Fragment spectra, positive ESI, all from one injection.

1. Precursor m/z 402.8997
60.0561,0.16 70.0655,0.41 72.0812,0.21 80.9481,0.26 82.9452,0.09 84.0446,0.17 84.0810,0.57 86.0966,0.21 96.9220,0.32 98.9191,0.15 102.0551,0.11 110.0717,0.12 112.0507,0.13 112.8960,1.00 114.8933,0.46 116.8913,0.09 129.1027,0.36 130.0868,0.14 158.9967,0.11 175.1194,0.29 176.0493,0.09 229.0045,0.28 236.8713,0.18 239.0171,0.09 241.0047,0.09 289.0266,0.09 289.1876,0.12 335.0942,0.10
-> By mass alone: 130.0868 C6H12NO2+, 129.1027 C6H13N2O+, 112.0507 C4H6N3O+, 110.0717 C5H8N3+, 102.0551 C4H8NO2+, 86.0966 C5H12N+, 84.0810 C5H10N+, 84.0446 C4H6NO+, 72.0812 C4H10N+, 70.0655 C4H8N+. Commonly read as 86.0966 (leucine or isoleucine immonium), 84.0810 (lysine or pipecolate immonium), 84.0446 (glutamate or glutamine fragment), though other structures fit. Retention 0.2 min.

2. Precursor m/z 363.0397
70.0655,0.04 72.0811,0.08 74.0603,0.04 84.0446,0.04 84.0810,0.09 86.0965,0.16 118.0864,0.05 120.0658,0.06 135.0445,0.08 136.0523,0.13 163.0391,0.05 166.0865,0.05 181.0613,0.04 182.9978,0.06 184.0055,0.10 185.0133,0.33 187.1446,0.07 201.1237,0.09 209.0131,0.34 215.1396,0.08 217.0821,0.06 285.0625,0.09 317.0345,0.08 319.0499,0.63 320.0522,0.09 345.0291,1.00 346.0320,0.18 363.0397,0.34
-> Mass differences fit H2O to 345.0291, CO2 to 319.0499. By mass alone: 120.0658 C4H10NO3+, 118.0864 C5H12NO2+, 86.0965 C5H12N+, 84.0810 C5H10N+, 72.0811 C4H10N+. Commonly read as 86.0965 (leucine or isoleucine immonium), though other structures fit. Candidate ion formulas, none certain: C14H11N4O6S+, score 0.39. Retention 0.5 min.

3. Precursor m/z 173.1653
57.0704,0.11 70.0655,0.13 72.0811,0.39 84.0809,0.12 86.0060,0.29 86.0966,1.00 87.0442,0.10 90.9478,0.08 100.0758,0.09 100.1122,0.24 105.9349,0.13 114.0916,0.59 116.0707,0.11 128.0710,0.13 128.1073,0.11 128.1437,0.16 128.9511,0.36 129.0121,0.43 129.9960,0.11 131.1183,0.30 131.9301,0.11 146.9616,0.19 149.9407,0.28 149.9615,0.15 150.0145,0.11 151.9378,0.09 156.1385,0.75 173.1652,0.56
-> Likely formula C9H20N2O ([M+H]+, ion C9H21N2O+). Likely class: Carboximidic acids and derivatives. Estimated probability 0.90. Retention 0.5 min.
Peaks: 173.1652: C9H21N2O+ precursor | 156.1385: C9H18NO+ loss of NH3 | 131.1183: C6H15N2O+ loss of C3H6 | 128.1437: C8H18N+ loss of CH3NO | 128.1073: C7H14NO+ loss of C2H7N | 114.0916: C6H12NO+ loss of C3H9N | 100.1122: C6H14N+ loss of C3H7NO | 100.0758: C5H10NO+ loss of C4H11N | 86.0966: C5H12N+ loss of C4H9NO | 84.0809: C5H10N+ loss of C4H11NO | 72.0811: C4H10N+ | 70.0655: C4H8N+ | 57.0704: C4H9+

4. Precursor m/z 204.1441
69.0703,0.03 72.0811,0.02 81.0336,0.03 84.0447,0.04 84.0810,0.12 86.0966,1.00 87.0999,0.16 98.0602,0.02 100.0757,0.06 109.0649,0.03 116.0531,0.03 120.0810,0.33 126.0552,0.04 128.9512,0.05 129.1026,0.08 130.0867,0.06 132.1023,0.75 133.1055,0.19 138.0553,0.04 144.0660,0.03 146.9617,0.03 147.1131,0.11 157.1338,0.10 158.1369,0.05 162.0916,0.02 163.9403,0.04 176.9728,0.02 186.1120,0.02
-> By mass alone: 147.1131 C6H15N2O2+, 129.1026 C6H13N2O+. Retention 0.6 min.

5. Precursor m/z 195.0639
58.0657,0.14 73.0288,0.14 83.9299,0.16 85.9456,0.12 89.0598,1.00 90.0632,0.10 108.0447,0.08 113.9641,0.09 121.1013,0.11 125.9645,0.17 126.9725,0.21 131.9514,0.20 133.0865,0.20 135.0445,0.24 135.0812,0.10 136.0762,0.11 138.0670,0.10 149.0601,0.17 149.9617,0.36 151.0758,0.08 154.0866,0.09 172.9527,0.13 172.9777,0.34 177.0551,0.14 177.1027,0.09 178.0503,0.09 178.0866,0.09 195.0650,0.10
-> By mass alone: 151.0758 C9H11O2+, 135.0812 C9H11O+, 89.0598 C4H9O2+, 73.0288 C3H5O2+, 58.0657 C3H8N+. Commonly read as 89.0598 (polyethylene glycol unit), though other structures fit. Retention 1.2 min.

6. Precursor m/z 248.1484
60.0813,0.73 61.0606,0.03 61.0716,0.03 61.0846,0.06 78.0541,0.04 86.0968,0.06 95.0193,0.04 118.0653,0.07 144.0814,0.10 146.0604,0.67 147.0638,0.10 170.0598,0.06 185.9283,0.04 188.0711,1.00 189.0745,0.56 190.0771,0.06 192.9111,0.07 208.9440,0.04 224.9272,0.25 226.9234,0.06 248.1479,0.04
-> Mass differences fit C3H9N to 189.0745. By mass alone: 144.0814 C10H10N+, 118.0653 C8H8N+, 86.0968 C5H12N+, 60.0813 C3H10N+. Retention 1.6 min.

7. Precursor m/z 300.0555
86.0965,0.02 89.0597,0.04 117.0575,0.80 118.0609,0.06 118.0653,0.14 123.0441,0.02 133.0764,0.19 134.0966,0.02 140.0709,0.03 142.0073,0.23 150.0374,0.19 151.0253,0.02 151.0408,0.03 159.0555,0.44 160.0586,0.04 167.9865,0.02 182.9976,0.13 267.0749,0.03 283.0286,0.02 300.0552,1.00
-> By mass alone: 118.0653 C8H8N+. Retention 2.7 min.

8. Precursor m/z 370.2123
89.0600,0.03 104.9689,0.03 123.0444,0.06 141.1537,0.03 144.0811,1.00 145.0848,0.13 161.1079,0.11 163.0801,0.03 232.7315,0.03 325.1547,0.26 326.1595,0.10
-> Tentative composition C21H28N3O3+. Estimated probability 0.65. Retention 3.5 min.
Peaks: 325.1547: C19H21N2O3+ loss of C2H7N | 161.1079: C10H13N2+ | 144.0811: C10H10N+ | 123.0444: C7H7O2+

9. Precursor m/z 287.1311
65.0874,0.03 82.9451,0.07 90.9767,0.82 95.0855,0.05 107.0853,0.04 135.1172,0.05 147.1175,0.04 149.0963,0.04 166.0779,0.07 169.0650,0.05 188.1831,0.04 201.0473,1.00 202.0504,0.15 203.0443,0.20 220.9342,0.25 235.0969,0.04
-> [M+H]+ of C17H19ClN2: 1-[(4-Chlorophenyl)phenylmethyl]piperazine, Clc1ccc(C(c2ccccc2)N2CCNCC2)cc1. Much of the strong signal is not assigned to this ion. Retention 3.7 min.

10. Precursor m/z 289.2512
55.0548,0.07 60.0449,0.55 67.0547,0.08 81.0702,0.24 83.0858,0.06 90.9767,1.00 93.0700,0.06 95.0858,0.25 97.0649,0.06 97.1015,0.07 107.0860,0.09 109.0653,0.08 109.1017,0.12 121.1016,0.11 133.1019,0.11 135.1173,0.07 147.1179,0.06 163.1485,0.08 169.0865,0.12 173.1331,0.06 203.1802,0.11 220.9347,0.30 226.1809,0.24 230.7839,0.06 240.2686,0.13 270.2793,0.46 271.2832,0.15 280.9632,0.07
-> By mass alone: 163.1485 C12H19+, 135.1173 C10H15+, 121.1016 C9H13+, 109.1017 C8H13+, 109.0653 C7H9O+, 107.0860 C8H11+, 97.1015 C7H13+, 97.0649 C6H9O+, 95.0858 C7H11+, 93.0700 C7H9+, 83.0858 C6H11+, 81.0702 C6H9+, 67.0547 C5H7+, 60.0449 C2H6NO+, 55.0548 C4H7+. Retention 4.7 min.

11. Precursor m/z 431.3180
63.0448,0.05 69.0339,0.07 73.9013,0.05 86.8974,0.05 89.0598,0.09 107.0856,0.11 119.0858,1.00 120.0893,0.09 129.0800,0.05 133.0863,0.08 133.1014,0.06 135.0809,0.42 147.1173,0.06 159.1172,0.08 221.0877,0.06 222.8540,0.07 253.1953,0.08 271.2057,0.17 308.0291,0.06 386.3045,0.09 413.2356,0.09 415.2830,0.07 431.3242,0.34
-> By mass alone: 159.1172 C12H15+, 147.1173 C11H15+, 135.0809 C9H11O+, 133.1014 C10H13+, 133.0863 C6H13O3+, 119.0858 C9H11+, 107.0856 C8H11+, 89.0598 C4H9O2+, 69.0339 C4H5O+. Retention 4.9 min.

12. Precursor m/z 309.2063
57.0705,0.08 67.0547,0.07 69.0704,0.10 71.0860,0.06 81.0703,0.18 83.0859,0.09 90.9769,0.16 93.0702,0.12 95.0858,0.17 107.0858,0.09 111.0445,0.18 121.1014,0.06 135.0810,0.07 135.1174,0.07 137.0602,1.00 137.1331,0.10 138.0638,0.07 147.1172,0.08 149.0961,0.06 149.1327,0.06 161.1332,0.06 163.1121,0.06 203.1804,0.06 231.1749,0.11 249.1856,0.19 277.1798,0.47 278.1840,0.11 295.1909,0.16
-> Likely formula C18H28O4 ([M+H]+, ion C18H29O4+). Estimated probability 0.76. Retention 5.1 min.
Peaks: 295.1909: C17H27O4+ loss of CH2 | 277.1798: C17H25O3+ loss of CH4O | 249.1856: C16H25O2+ loss of C2H4O2 | 231.1749: C16H23O+ loss of C2H6O3 | 203.1804: C15H23+ | 163.1121: C11H15O+ | 161.1332: C12H17+ | 149.1327: C11H17+ | 149.0961: C10H13O+ | 147.1172: C11H15+ | 137.1331: C10H17+ | 137.0602: C8H9O2+ | 135.1174: C10H15+ | 135.0810: C9H11O+ | 121.1014: C9H13+ | 111.0445: C6H7O2+ | 107.0858: C8H11+ | 95.0858: C7H11+ | 93.0702: C7H9+ | 83.0859: C6H11+ | 81.0703: C6H9+ | 71.0860: C5H11+ | 69.0704: C5H9+ | 67.0547: C5H7+ | 57.0705: C4H9+

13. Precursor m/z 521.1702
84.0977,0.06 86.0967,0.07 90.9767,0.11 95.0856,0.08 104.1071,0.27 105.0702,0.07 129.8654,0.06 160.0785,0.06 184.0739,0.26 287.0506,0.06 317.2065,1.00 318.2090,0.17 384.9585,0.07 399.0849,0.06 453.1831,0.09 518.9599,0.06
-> By mass alone: 105.0702 C8H9+, 104.1071 C5H14NO+, 95.0856 C7H11+, 86.0967 C5H12N+. Commonly read as 104.1071 (choline), though other structures fit. Retention 5.4 min.

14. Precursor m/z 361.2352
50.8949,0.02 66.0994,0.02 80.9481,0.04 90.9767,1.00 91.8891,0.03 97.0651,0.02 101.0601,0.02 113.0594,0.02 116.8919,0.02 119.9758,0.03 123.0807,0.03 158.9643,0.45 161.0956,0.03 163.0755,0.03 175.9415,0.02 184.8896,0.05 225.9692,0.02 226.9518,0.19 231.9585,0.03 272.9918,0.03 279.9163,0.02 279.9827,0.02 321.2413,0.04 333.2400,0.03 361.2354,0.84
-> Ion formula C20H34NaO4+; adduct and structure open. This ion alone may not settle the call. Much of the strong signal is not assigned to this ion. Retention 6.0 min.

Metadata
Species: Homo sapiens
Acquired on: Q Exactive
Preparation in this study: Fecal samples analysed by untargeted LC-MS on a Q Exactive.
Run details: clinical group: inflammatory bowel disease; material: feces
Data set: IBD Stool Samples Metabolomics
